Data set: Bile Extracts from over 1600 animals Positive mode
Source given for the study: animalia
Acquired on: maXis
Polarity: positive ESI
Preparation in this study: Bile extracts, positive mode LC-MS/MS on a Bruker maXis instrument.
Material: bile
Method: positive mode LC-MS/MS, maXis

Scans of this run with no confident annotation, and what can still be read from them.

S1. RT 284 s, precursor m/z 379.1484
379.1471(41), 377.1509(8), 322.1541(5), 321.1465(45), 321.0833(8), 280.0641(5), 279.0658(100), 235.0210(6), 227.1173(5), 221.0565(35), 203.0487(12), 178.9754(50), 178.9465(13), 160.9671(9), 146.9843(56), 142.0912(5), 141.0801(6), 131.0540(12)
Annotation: Ion C14H29NaO8P+, likely [M+Na]+ of C14H29O8P; structure open. Estimated probability 0.78.
Candidates for C14H29O8P [M+Na]+, with the chance of each: CCCCOCCOP(=O)(OCCOCCCC)OCC(=O)O (in silico): 0.15; 2-bis(hexylperoxy)phosphoryloxyacetic acid, CCCCCCOOP(=O)(OCC(=O)O)OOCCCCCC: 0.03; something else: 0.82
Annotated peaks: 379.1471 C14H29NaO8P+ (precursor); 321.1465 C14H26O6P+; 178.9754 C4H4O6P+; 146.9843 C4H4O4P+

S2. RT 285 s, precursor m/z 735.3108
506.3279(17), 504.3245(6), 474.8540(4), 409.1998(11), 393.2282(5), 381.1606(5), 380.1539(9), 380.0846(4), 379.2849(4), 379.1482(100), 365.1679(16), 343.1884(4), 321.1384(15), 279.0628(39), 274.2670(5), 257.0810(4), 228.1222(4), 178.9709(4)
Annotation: Ion C28H58NaO16P2+, likely [2M+Na]+ of C14H29O8P; structure open. This ion alone may not settle the call. Estimated probability 0.77.
Annotated peaks: 178.9709 C2H5NaO6P+

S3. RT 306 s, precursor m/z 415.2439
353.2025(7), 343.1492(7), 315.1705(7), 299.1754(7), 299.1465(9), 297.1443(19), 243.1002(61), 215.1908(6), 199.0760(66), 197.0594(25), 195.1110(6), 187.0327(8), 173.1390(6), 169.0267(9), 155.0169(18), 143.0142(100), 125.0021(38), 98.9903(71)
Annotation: Ion formula probably C18H40O8P+.

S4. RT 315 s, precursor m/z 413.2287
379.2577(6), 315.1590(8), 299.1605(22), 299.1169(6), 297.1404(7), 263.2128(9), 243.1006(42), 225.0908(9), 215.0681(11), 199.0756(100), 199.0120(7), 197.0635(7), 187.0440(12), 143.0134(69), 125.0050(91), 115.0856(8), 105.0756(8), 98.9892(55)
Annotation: Ion C18H38O8P+, likely [M+H]+ of C18H37O8P; structure open. Estimated probability 0.83.
Candidates for C18H37O8P [M+H]+, with the chance of each: bis(2-butoxyethyl) 2-(4-oxobutoxy)ethyl phosphate, CCCCOCCOP(=O)(OCCOCCCC)OCCOCCCC=O: 0.31; something else: 0.69
Annotated peaks: 315.1590 C12H28O7P+; 299.1605 C12H28O6P+; 243.1006 C8H20O6P+; 199.0756 C13H11O2+

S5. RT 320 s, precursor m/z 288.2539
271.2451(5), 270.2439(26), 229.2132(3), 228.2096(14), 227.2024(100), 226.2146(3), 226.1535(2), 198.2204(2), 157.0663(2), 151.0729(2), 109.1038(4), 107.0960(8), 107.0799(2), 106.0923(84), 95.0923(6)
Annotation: Tentatively Lauryl diethanolamide, CCCCCCCCCCCC(=O)N(CCO)CCO or a related isomer (C16H33NO3, [M+H]+). Estimated probability 0.58.
Candidates for C16H33NO3 [M+H]+, with the chance of each: Lauryl diethanolamide, CCCCCCCCCCCC(=O)N(CCO)CCO: 0.58; something else: 0.42
Annotated peaks: 270.2439 C16H32NO2+; 227.2024 C14H27O2+

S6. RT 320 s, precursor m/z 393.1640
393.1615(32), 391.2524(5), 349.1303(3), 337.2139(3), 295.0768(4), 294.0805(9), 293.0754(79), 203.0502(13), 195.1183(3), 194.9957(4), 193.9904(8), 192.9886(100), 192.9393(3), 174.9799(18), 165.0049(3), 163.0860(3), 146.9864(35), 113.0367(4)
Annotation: Ion C15H31NaO8P+, likely [M+Na]+ of C15H31O8P; structure open.

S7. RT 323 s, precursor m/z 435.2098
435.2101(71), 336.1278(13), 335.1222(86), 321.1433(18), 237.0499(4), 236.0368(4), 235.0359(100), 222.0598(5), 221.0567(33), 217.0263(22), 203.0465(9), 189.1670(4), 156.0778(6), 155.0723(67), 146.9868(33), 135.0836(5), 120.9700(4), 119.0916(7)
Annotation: Ion C18H37NaO8P+, likely [M+Na]+ of C18H37O8P; structure open.

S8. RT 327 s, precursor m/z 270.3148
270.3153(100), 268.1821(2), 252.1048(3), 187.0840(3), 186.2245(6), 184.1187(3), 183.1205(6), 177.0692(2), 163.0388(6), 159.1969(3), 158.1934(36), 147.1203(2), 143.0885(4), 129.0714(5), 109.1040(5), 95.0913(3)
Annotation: The ion is C18H40N+. This scan alone may not settle the call.

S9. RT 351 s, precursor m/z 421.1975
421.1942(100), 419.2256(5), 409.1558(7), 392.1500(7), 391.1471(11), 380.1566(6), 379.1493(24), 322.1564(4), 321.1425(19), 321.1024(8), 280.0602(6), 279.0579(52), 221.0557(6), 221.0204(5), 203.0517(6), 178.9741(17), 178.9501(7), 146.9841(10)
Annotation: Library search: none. No formula scored well. Mass differences fit C3H6 to 379.1493.

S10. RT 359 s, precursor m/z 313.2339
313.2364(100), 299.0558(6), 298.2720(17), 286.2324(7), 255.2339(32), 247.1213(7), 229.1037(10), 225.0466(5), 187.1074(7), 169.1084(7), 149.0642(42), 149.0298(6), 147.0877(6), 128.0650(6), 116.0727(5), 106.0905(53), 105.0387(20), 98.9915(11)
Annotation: Ion formula probably C18H33O4+. This ion alone may not settle the call. Some main peaks are unassigned, so the spectrum may be mixed.

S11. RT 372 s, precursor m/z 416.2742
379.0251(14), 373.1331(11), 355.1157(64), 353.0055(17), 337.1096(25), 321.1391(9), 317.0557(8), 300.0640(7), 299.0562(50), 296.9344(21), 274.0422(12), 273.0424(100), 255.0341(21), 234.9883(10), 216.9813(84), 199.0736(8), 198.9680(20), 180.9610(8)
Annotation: Ion formula probably C18H43NO7P+. This ion alone may not settle the call. Some main peaks are unassigned, so the spectrum may be mixed.

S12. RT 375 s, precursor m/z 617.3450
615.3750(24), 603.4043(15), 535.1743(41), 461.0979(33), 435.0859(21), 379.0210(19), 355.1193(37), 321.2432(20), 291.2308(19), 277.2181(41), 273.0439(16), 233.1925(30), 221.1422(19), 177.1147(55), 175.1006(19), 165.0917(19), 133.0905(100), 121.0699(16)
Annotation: Ion formula probably C33H52NaO9+. The selected precursor is its M+2 isotope peak.

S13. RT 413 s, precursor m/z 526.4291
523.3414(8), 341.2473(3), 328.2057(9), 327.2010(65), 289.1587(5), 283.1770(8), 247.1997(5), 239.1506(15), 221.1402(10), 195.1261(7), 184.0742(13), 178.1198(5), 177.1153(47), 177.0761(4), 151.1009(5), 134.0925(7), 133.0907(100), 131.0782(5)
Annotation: The ion is C27H60NO8+. Estimated probability 0.98.
Annotated peaks: 327.2010 C14H31O8+

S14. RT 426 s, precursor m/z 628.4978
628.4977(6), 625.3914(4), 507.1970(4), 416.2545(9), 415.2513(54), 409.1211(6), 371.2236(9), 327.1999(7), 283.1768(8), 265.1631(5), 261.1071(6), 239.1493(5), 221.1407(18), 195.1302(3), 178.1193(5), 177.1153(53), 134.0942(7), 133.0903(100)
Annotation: Ion formula probably C32H70NO10+. Estimated probability 0.79.
Annotated peaks: 628.4977 C32H70NO10+ (precursor); 415.2513 C18H39O10+; 371.2236 C16H35O9+; 327.1999 C14H31O8+; 265.1631 C12H25O6+; 239.1493 C10H23O6+

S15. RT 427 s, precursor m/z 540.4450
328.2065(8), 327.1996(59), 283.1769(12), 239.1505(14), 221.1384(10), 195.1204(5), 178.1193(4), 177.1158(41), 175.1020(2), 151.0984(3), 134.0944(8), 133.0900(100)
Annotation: Ion formula probably C28H62NO8+. Estimated probability 0.84.
Annotated peaks: 327.1996 C14H31O8+

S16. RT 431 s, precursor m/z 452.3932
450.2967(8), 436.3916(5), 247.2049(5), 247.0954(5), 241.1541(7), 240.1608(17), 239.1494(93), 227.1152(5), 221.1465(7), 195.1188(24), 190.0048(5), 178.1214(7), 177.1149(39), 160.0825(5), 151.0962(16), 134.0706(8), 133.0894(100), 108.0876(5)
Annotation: Ion formula probably C24H54NO6+. Likely class: Organooxygen compounds. Estimated probability 0.75.
Annotated peaks: 247.2049 C17H27O+; 239.1494 C10H23O6+; 178.1214 C11H16NO+; 151.0962 C6H15O4+

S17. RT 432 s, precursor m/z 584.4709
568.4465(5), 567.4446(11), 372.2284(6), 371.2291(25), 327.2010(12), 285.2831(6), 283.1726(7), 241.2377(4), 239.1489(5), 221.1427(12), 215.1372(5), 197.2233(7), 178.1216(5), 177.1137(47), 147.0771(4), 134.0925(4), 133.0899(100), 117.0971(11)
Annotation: Ion formula probably C30H66NO9+. Estimated probability 0.66.
Annotated peaks: 568.4465 C29H62NO9+; 567.4446 C30H63O9+; 371.2291 C16H35O9+; 327.2010 C14H31O8+; 283.1726 C12H27O7+; 239.1489 C10H23O6+; 178.1216 C11H16NO+

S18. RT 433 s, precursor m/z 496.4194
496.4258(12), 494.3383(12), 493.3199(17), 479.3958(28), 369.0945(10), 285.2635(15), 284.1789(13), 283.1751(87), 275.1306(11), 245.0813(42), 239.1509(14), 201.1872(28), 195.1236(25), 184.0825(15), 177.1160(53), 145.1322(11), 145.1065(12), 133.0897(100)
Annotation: Ion formula probably C26H58NO7+. Estimated probability 0.75.
Annotated peaks: 496.4258 C26H58NO7+ (precursor); 479.3958 C26H55O7+; 283.1751 C12H27O7+; 195.1236 C8H19O5+; 184.0825 C5H14NO6+

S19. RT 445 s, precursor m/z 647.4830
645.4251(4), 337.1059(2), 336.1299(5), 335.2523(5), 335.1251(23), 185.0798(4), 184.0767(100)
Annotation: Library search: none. Candidate ion formulas, none certain: C34H67N2O9+ 0.10.

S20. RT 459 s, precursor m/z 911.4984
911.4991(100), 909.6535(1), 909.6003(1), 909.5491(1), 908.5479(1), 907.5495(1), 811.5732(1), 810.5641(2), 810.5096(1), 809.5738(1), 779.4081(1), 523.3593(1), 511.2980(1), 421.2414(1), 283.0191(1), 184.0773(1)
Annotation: Ion formula probably C50H80KO10S+. This ion alone may not settle the call. Estimated probability 0.61.
Annotated peaks: 911.4991 C50H80KO10S+ (precursor); 811.5732 C49H79O9+

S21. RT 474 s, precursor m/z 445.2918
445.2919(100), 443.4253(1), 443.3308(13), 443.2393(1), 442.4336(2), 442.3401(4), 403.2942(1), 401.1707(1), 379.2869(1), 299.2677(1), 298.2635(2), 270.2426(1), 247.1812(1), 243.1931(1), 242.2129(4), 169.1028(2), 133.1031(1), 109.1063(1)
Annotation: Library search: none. No formula scored well. Mass differences fit C8H13NO5 to 242.2129.

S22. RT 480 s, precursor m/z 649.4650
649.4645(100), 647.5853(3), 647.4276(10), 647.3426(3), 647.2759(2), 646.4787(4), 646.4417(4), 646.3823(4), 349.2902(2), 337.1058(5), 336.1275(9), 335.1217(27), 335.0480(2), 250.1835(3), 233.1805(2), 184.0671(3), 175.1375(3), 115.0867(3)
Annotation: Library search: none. No formula scored well. Low-mass fragments fit 115.0867 C5H11N2O+.

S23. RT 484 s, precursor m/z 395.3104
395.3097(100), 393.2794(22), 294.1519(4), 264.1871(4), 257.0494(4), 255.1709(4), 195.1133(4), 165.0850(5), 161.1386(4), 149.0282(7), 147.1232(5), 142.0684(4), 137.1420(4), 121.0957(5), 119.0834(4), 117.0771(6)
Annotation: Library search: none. No formula scored well. Low-mass fragments fit 161.1386 C6H17N4O+, 147.1232 C5H15N4O+, 121.0957 C4H13N2O2+.

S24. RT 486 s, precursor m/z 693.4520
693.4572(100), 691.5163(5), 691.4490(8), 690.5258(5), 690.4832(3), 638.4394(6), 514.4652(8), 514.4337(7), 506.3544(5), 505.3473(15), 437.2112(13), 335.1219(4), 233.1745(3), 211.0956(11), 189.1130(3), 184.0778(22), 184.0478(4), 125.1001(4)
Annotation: The ion is C37H66NaO10+. This scan alone may not settle the call. Estimated probability 0.97.
Annotated peaks: 693.4572 C37H66NaO10+ (precursor); 437.2112 C21H34NaO8+; 233.1745 C12H25O4+; 189.1130 C9H17O4+

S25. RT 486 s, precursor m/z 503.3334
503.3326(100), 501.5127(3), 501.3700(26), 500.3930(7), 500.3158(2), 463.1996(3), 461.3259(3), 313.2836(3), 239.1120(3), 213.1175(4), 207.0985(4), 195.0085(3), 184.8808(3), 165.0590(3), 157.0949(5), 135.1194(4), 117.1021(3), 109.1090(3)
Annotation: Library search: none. No formula scored well. Mass differences fit C2H2O to 461.3259. Low-mass fragments fit 117.1021 C5H13N2O+.
